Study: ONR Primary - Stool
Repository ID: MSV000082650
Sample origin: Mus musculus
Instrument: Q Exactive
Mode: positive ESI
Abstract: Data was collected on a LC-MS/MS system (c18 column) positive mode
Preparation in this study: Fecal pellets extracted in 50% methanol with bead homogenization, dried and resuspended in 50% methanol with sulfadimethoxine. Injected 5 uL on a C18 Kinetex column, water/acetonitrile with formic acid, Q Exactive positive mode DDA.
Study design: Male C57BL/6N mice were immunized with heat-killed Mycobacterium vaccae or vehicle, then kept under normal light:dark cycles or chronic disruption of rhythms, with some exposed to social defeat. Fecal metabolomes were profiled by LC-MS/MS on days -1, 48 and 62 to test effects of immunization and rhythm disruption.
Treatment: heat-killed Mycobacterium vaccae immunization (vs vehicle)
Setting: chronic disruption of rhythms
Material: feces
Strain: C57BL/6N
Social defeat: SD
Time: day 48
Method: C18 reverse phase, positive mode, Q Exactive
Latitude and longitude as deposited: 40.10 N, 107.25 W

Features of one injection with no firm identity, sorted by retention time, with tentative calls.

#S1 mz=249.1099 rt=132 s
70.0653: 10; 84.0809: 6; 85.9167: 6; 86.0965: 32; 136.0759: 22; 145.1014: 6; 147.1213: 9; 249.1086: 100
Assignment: Fragments with one fitting formula: 86.0965 C5H12N+, 84.0809 C5H10N+, 70.0653 C4H8N+. Possible markers: 86.0965 (leucine or isoleucine immonium), 84.0809 (lysine or pipecolate immonium), 70.0653 (proline immonium).

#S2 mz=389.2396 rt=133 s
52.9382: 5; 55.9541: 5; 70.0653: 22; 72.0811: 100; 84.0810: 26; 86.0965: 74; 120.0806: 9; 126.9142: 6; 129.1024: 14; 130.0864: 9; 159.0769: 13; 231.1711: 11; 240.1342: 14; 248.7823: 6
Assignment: Likely formula C17H32N4O6 ([M+H]+, ion C17H33N4O6+).
Annotated peaks: 240.1342 C11H18N3O3+; 231.1711 C11H23N2O3+; 159.0769 C6H11N2O3+; 130.0864 C6H12NO2+; 129.1024 C6H13N2O+; 120.0806 C8H10N+; 86.0965 C5H12N+; 84.0810 C5H10N+; 72.0811 C4H10N+; 70.0653 C4H8N+

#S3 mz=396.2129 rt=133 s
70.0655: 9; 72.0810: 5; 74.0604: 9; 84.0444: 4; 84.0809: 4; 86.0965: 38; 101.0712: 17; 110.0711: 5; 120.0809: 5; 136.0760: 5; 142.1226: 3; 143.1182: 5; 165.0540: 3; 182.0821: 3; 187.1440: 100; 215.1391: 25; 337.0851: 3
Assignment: Likely formula C19H29N3O6 ([M+H]+, ion C19H30N3O6+). Class: Polypeptides.
Annotated peaks: 215.1391 C10H19N2O3+; 187.1440 C9H19N2O2+; 143.1182 C7H15N2O+; 136.0760 C8H10NO+; 120.0809 C8H10N+; 110.0711 C5H8N3+; 101.0712 C4H9N2O+; 86.0965 C5H12N+; 84.0809 C5H10N+; 74.0604 C3H8NO+; 72.0810 C4H10N+; 70.0655 C4H8N+
Candidates for C19H29N3O6 [M+H]+, with the chance of each: Thr-Leu-Tyr, CC(C)CC(NC(=O)C(N)C(C)O)C(=O)NC(Cc1ccc(O)cc1)C(=O)O, p=0.27; Thr-Ile-Tyr, CCC(C)C(NC(=O)C(N)C(C)O)C(=O)NC(Cc1ccc(O)cc1)C(=O)O, p=0.11; not listed, p=0.62

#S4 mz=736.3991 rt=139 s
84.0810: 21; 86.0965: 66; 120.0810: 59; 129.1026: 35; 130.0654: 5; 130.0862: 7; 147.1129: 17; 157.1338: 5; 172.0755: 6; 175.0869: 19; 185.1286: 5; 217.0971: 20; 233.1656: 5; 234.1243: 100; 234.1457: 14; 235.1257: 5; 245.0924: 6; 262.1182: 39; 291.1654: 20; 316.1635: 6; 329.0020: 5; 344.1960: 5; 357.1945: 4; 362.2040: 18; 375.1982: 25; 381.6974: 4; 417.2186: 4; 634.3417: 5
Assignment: Likely formula C33H53N9O10 ([M+H]+, ion C33H54N9O10+). Class: Polypeptides.
Annotated peaks: 417.2186 C14H33N4O10+; 316.1635 C13H18N9O+; 262.1182 C13H16N3O3+; 245.0924 C13H13N2O3+; 234.1243 C12H16N3O2+; 233.1656 C14H21N2O+; 217.0971 C12H13N2O2+; 185.1286 C9H17N2O2+; 175.0869 C10H11N2O+; 172.0755 C11H10NO+; 157.1338 C8H17N2O+; 147.1129 C6H15N2O2+; 130.0862 C6H12NO2+; 130.0654 C9H8N+; 129.1026 C6H13N2O+; 120.0810 C8H10N+; 86.0965 C5H12N+; 84.0810 C5H10N+
Candidates for C33H53N9O10 [M+H]+, with the chance of each: CC(C)CC(NC(=O)C(Cc1ccccc1)NC(=O)C(N)CC(N)=O)C(=O)NC(C)C(=O)NCC(=O)NC(CO)C(=O)NC(CCCCN)C(=O)O (in silico), p=0.16; not listed, p=0.84

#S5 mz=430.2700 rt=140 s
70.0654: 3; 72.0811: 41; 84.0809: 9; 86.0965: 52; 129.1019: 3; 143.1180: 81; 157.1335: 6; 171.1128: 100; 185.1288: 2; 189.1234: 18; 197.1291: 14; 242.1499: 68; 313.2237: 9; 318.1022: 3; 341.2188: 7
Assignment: Tentative formulas, best first: C24H36N3O4+, score 0.59. If right, neutral C24H35N3O4, [M+H]+. Assuming C24H36N3O4+: fragments: 242.1499 C11H20N3O3+, 197.1291 C10H17N2O2+, 189.1234 C8H17N2O3+, 171.1128 C8H15N2O2+, 157.1335 C8H17N2O+, 143.1180 C7H15N2O+, 86.0965 C5H12N+, 84.0809 C5H10N+, 72.0811 C4H10N+.

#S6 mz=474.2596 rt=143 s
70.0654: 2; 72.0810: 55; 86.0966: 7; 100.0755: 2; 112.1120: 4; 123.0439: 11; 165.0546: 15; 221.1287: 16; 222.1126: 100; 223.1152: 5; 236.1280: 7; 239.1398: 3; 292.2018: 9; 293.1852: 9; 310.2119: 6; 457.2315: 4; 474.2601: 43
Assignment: [M+H]+ of C25H35N3O6, probably Di-dihydrocaffeoyl spermidine, O=C(CCc1ccc(O)c(O)c1)NCCCCNCCCNC(=O)CCc1ccc(O)c(O)c1. Class: Phenols.
Annotated peaks: 474.2601 C25H36N3O6+ (precursor); 310.2119 C16H28N3O3+; 293.1852 C16H25N2O3+; 292.2018 C16H26N3O2+; 236.1280 C13H18NO3+; 222.1126 C12H16NO3+; 221.1287 C12H17N2O2+; 165.0546 C9H9O3+; 123.0439 C7H7O2+; 112.1120 C7H14N+; 86.0966 C5H12N+; 72.0810 C4H10N+
Candidates for C25H35N3O6 [M+H]+, with the chance of each: Di-dihydrocaffeoyl spermidine, O=C(CCc1ccc(O)c(O)c1)NCCCCNCCCNC(=O)CCc1ccc(O)c(O)c1, p=0.79; NCCCCN(CCCNC(=O)CCc1ccc(O)c(O)c1)C(=O)CCc1ccc(O)c(O)c1, p=0.06; NCCCNCCCCN(C(=O)CCc1ccc(O)c(O)c1)C(=O)CCc1ccc(O)c(O)c1, p=0.03; NCCCN(CCCCNC(=O)CCc1ccc(O)c(O)c1)C(=O)CCc1ccc(O)c(O)c1, p=0.03; not listed, p=0.09

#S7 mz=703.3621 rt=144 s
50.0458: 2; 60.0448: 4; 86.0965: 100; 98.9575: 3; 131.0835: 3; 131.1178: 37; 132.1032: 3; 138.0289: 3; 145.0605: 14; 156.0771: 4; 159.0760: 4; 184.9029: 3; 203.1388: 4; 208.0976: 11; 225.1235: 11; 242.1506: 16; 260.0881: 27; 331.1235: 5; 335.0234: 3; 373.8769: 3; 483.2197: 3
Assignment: Likely formula C29H50N8O12 ([M+H]+, ion C29H51N8O12+).
Annotated peaks: 260.0881 C9H14N3O6+; 242.1506 C11H20N3O3+; 225.1235 C11H17N2O3+; 208.0976 C11H14NO3+; 159.0760 C6H11N2O3+; 156.0771 C6H10N3O2+; 145.0605 C5H9N2O3+; 131.1178 C6H15N2O+; 86.0965 C5H12N+

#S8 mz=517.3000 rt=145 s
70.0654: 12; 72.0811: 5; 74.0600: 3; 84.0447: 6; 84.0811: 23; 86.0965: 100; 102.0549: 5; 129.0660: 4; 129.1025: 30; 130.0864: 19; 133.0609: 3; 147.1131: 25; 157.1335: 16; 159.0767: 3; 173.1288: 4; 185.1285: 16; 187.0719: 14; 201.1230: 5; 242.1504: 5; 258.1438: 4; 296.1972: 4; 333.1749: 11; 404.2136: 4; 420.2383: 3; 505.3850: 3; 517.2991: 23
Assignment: Ion formula probably C22H41N6O8+.
Annotated peaks: 517.2991 C22H41N6O8+ (precursor); 242.1504 C11H20N3O3+; 201.1230 C9H17N2O3+; 185.1285 C9H17N2O2+; 173.1288 C8H17N2O2+; 157.1335 C8H17N2O+; 147.1131 C6H15N2O2+; 130.0864 C6H12NO2+; 129.1025 C6H13N2O+; 102.0549 C4H8NO2+; 86.0965 C5H12N+; 84.0811 C5H10N+; 84.0447 C4H6NO+; 72.0811 C4H10N+; 70.0654 C4H8N+

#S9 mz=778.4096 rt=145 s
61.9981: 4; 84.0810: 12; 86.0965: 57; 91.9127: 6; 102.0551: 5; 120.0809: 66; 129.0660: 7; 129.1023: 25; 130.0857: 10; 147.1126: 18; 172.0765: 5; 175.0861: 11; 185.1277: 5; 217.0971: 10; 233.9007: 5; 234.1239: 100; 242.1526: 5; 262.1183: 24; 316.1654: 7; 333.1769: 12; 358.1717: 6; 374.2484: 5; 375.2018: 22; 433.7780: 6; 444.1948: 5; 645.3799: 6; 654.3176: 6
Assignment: Likely formula C35H55N9O11 ([M+H]+, ion C35H56N9O11+).
Annotated peaks: 333.1769 C13H25N4O6+; 316.1654 C17H22N3O3+; 262.1183 C13H16N3O3+; 234.1239 C12H16N3O2+; 217.0971 C12H13N2O2+; 185.1277 C9H17N2O2+; 175.0861 C10H11N2O+; 172.0765 C11H10NO+; 147.1126 C6H15N2O2+; 130.0857 C6H12NO2+; 129.1023 C6H13N2O+; 129.0660 C5H9N2O2+; 120.0809 C8H10N+; 102.0551 C4H8NO2+; 86.0965 C5H12N+; 84.0810 C5H10N+

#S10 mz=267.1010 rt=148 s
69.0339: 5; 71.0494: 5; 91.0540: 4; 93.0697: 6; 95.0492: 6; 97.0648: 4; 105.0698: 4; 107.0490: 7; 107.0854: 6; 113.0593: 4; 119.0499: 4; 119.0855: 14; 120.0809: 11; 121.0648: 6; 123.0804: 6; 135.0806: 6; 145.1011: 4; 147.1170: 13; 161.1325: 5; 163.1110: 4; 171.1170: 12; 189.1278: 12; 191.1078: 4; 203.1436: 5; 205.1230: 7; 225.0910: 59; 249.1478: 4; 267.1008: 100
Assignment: Tentative formulas, best first: C17H15O3+, score 0.62. Assuming C17H15O3+: assigned ions: 225.0910 C15H13O2+, 135.0806 C9H11O+, 121.0648 C8H9O+, 119.0855 C9H11+, 119.0499 C8H7O+, 113.0593 C6H9O2+, 107.0490 C7H7O+, 105.0698 C8H9+, 97.0648 C6H9O+, 95.0492 C6H7O+, 93.0697 C7H9+, 91.0540 C7H7+, 71.0494 C4H7O+, 69.0339 C4H5O+. Neutral losses: C2H2O to 225.0910.

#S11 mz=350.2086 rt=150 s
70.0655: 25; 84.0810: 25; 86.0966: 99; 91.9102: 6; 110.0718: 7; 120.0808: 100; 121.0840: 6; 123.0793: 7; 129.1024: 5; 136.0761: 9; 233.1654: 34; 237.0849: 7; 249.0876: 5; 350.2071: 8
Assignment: Tentatively Phe-Ile-Ala, CCC(C)C(NC(=O)C(N)Cc1ccccc1)C(=O)NC(C)C(=O)O or a related isomer (C18H27N3O4, [M+H]+). Class: Polypeptides.
Annotated peaks: 350.2071 C18H28N3O4+ (precursor); 249.0876 C12H13N2O4+; 233.1654 C14H21N2O+; 136.0761 C8H10NO+; 129.1024 C6H13N2O+; 120.0808 C8H10N+; 110.0718 C5H8N3+; 86.0966 C5H12N+; 84.0810 C5H10N+; 70.0655 C4H8N+
Candidates for C18H27N3O4 [M+H]+, with the chance of each: Phe-Ile-Ala, CCC(C)C(NC(=O)C(N)Cc1ccccc1)C(=O)NC(C)C(=O)O, p=0.06; Leu-Phe-Ala, CC(C)CC(N)C(=O)NC(Cc1ccccc1)C(=O)NC(C)C(=O)O, p=0.06; Ile-Phe-Ala, CCC(C)C(N)C(=O)NC(Cc1ccccc1)C(=O)NC(C)C(=O)O, p=0.04; Phe-Ala-Ile, CCC(C)C(NC(=O)C(C)NC(=O)C(N)Cc1ccccc1)C(=O)O, p=0.03; not listed, p=0.81

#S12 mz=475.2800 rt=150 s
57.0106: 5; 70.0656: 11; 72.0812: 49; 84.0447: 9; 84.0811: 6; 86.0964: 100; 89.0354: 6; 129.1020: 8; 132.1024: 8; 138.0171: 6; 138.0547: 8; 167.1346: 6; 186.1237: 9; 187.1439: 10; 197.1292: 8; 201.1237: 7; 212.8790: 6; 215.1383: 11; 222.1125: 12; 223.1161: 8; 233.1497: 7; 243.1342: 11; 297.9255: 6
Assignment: Fragments with one fitting formula: 138.0547 C7H8NO2+, 132.1024 C6H14NO2+, 129.1020 C6H13N2O+, 86.0964 C5H12N+, 84.0811 C5H10N+, 84.0447 C4H6NO+, 72.0812 C4H10N+, 70.0656 C4H8N+. Possible markers: 86.0964 (leucine or isoleucine immonium).

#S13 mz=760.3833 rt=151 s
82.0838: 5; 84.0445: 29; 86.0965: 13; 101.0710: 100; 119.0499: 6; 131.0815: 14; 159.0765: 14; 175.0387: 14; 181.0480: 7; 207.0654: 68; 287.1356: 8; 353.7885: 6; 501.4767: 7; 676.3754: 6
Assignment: Fragments with one fitting formula: 159.0765 C6H11N2O3+, 131.0815 C5H11N2O2+, 101.0710 C4H9N2O+, 86.0965 C5H12N+, 84.0445 C4H6NO+. Possible markers: 84.0445 (glutamate or glutamine fragment).

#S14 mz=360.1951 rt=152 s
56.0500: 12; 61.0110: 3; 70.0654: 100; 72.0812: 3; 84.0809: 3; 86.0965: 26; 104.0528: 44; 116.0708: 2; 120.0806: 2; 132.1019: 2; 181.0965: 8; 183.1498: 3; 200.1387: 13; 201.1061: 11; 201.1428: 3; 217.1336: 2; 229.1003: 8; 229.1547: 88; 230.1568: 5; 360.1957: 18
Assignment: Likely formula C16H29N3O4S ([M+H]+, ion C16H30N3O4S+). Class: Carboxylic acids and derivatives.
Annotated peaks: 360.1957 C16H30N3O4S+ (precursor); 229.1547 C11H21N2O3+; 229.1003 C10H17N2O2S+; 201.1061 C9H17N2OS+; 200.1387 C9H18N3O2+; 181.0965 C9H13N2O2+; 104.0528 C4H10NS+; 86.0965 C5H12N+; 70.0654 C4H8N+; 56.0500 C3H6N+
Candidates for C16H29N3O4S [M+H]+, with the chance of each: Met-Pro-Leu, CSCCC(N)C(=O)N1CCCC1C(=O)NC(CC(C)C)C(=O)O, p=0.20; Met-Pro-Ile, CCC(C)C(NC(=O)C1CCCN1C(=O)C(N)CCSC)C(=O)O, p=0.17; not listed, p=0.63

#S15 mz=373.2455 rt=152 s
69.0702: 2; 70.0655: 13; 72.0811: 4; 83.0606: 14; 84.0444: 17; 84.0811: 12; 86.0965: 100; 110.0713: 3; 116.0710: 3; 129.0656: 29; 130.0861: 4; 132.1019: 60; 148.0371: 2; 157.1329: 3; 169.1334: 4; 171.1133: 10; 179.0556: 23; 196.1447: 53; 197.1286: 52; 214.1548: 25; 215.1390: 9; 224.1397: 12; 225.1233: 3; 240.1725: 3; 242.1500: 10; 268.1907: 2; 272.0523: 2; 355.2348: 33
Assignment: Tentatively Gln-Leu-Ile, CCC(C)C(NC(=O)C(CC(C)C)NC(=O)C(N)CCC(N)=O)C(=O)O or a related isomer (C17H32N4O5, [M+H]+).
Annotated peaks: 355.2348 C17H31N4O4+ loss of H2O; 242.1500 C11H20N3O3+; 224.1397 C11H18N3O2+; 215.1390 C10H19N2O3+; 214.1548 C10H20N3O2+; 197.1286 C10H17N2O2+; 196.1447 C10H18N3O+; 179.0556 C7H7N4O2+; 171.1133 C8H15N2O2+; 132.1019 C6H14NO2+; 130.0861 C6H12NO2+; 129.0656 C5H9N2O2+; 86.0965 C5H12N+; 84.0811 C5H10N+; 84.0444 C4H6NO+; 83.0606 C4H7N2+; 72.0811 C4H10N+; 70.0655 C4H8N+
Candidates for C17H32N4O5 [M+H]+, with the chance of each: Gln-Ile-Leu, CCC(C)C(NC(=O)C(N)CCC(N)=O)C(=O)NC(CC(C)C)C(=O)O, p=0.08; Gln-Leu-Ile, CCC(C)C(NC(=O)C(CC(C)C)NC(=O)C(N)CCC(N)=O)C(=O)O, p=0.05; Gln-Leu-Leu, CC(C)CC(NC(=O)C(CC(C)C)NC(=O)C(N)CCC(N)=O)C(=O)O, p=0.05; not listed, p=0.82

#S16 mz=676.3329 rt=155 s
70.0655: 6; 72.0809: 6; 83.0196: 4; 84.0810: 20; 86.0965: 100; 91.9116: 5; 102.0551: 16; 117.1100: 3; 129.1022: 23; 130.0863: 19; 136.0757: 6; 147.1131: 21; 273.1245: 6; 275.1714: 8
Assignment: Ion formula probably C28H50N7O10S+.
Annotated peaks: 275.1714 C11H23N4O4+; 147.1131 C6H15N2O2+; 136.0757 C8H10NO+; 130.0863 C6H12NO2+; 129.1022 C6H13N2O+; 102.0551 C4H8NO2+; 86.0965 C5H12N+; 84.0810 C5H10N+; 72.0809 C4H10N+; 70.0655 C4H8N+
Candidates for C28H49N7O10S [M+H]+, with the chance of each: CSCCC(NC=O)C(=O)NC(CC(C)C)C(=O)NC(CCC(=O)O)C(=O)NCC(=O)NC(C)C(=O)NC(CCCCN)C(=O)O (in silico), p=0.12; not listed, p=0.88

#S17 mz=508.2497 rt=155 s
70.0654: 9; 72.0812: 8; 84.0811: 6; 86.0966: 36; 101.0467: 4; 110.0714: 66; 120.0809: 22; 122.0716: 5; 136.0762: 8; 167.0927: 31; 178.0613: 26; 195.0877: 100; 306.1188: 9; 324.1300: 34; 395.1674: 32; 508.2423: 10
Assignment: Fragments with one fitting formula: 167.0927 C7H11N4O+, 136.0762 C8H10NO+, 122.0716 C6H8N3+, 120.0809 C8H10N+, 110.0714 C5H8N3+, 86.0966 C5H12N+, 84.0811 C5H10N+, 72.0812 C4H10N+, 70.0654 C4H8N+. Possible markers: 120.0809 (phenylalanine immonium), 110.0714 (histidine immonium), 86.0966 (leucine or isoleucine immonium).

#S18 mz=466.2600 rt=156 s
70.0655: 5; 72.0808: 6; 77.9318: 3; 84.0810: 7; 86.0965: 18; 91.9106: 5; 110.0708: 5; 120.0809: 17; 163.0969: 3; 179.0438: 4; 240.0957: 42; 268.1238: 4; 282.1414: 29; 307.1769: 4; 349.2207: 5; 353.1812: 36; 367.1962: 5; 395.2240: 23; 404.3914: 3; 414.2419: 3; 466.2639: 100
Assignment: Fragments with one fitting formula: 163.0969 C7H15O4+, 120.0809 C8H10N+, 110.0708 C5H8N3+, 86.0965 C5H12N+, 84.0810 C5H10N+, 72.0808 C4H10N+, 70.0655 C4H8N+. Possible markers: 120.0809 (phenylalanine immonium), 86.0965 (leucine or isoleucine immonium), 84.0810 (lysine or pipecolate immonium).

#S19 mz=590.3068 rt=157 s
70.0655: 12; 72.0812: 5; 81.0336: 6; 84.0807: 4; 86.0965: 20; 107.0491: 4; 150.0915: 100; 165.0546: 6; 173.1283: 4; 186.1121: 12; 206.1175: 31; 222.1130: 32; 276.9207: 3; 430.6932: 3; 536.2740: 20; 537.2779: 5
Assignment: Tentative formulas, best first: C30H44N3O9+, score 0.41. Fragments with one fitting formula: 150.0915 C9H12NO+, 86.0965 C5H12N+, 81.0336 C5H5O+, 70.0655 C4H8N+. Possible markers: 86.0965 (leucine or isoleucine immonium).
